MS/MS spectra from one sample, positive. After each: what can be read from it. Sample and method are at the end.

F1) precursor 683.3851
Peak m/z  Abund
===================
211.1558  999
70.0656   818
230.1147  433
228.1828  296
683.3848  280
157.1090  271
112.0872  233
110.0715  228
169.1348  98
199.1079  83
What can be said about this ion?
Small ions: 112.0872 C5H10N3+, 110.0715 C5H8N3+, 70.0656 C4H8N+. Often a marker: 110.0715 (histidine immonium), 70.0656 (proline immonium); isomers are possible. Retention 0.6 min.

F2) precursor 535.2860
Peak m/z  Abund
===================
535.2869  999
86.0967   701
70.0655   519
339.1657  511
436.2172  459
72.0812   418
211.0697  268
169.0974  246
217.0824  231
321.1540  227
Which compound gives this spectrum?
Best ion formula, uncertain: C23H40N6NaO7+. This ion alone may not settle the call. Retention 0.7 min.
Peak formulas, by exact mass: 70.0655 = C4H8N+; 72.0812 = C4H10N+; 86.0967 = C5H12N+; 169.0974 = C8H13N2O2+; 211.0697 = C7H12N2NaO4+; 217.0824 = C8H13N2O5+; 321.1540 = C13H22N4NaO4+; 436.2172 = C18H31N5NaO6+ (C5H9NO lost); 535.2869 = precursor

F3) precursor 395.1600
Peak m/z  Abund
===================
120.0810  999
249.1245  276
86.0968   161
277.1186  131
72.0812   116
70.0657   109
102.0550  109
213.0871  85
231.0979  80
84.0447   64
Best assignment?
Candidate ion formulas, none certain: C22H23N2O5+ (94% of fragment height); C14H27N4O7S+ (94% of fragment height). If right, neutral C22H22N2O5, [M+H]+. Assuming C22H23N2O5+: main product ions: 277.1186 C14H17N2O4+, 249.1245 C13H17N2O3+, 231.0979 C9H15N2O5+, 213.0871 C9H13N2O4+, 120.0810 C8H10N+, 102.0550 C4H8NO2+, 86.0968 C5H12N+, 84.0447 C4H6NO+, 72.0812 C4H10N+, 70.0657 C4H8N+. Retention 1.1 min.

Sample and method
Source: Mus musculus
Mass spectrometer: Q Exactive
Preparation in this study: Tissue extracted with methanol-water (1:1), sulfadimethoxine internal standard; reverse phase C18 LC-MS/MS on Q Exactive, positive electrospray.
Run details: method: reverse phase C18, positive ESI, Q Exactive; material: ileum; extract: methanol-water (1:1)
Data set: ABX 3D Mouse Plates 1-16
Accession: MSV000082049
